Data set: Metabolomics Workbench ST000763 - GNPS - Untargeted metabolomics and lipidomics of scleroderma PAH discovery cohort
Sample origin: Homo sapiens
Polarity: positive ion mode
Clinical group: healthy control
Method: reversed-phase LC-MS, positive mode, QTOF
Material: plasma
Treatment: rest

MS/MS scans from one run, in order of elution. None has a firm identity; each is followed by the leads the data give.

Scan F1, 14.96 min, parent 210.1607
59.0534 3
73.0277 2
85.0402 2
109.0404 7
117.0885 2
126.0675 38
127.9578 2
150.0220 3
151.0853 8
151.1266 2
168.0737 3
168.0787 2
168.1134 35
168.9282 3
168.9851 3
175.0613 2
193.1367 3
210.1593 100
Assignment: Ion formula probably C11H20N3O+. This spectrum alone may not be enough to confirm it.

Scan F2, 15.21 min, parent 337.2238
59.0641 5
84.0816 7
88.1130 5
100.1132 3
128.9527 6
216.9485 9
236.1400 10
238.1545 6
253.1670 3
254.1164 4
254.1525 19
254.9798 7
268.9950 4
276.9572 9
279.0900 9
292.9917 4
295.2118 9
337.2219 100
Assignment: By mass alone: 88.1130 C5H14N+, 84.0816 C5H10N+. Commonly read as 84.0816 (lysine or pipecolate immonium), though other structures fit.

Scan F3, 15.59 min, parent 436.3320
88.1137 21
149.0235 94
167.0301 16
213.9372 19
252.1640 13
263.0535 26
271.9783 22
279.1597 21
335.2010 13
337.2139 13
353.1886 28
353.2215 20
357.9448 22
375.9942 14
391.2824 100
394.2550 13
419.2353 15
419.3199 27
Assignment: Not annotated.

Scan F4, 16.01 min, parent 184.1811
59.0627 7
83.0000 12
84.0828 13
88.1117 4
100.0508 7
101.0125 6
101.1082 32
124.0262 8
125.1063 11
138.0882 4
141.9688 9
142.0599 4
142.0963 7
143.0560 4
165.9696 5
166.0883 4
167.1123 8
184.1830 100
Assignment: By mass alone: 101.1082 C5H13N2+, 88.1117 C5H14N+.

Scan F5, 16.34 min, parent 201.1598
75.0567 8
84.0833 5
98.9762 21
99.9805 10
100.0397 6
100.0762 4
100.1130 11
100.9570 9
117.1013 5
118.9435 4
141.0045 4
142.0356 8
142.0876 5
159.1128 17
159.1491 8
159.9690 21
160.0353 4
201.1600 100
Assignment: Losses from the precursor: C2H2O to 159.1491, C3H6 to 159.1128, C3H9N to 142.0876. By mass alone: 100.1130 C6H14N+, 100.0762 C5H10NO+, 100.0397 C4H6NO2+.

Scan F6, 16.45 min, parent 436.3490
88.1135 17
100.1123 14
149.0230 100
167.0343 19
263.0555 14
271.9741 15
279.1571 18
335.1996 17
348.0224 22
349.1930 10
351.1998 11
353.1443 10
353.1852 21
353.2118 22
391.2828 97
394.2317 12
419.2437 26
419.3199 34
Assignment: By mass alone: 100.1123 C6H14N+.

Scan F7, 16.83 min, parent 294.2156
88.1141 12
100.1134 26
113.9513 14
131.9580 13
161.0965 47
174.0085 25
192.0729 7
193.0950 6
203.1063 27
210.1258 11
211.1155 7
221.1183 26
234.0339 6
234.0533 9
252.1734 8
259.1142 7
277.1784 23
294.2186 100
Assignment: Unknown.

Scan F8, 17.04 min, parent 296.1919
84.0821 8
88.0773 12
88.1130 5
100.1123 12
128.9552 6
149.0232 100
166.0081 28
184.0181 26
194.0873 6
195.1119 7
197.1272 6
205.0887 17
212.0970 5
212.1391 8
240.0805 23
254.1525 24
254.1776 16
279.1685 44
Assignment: By mass alone: 88.1130 C5H14N+.
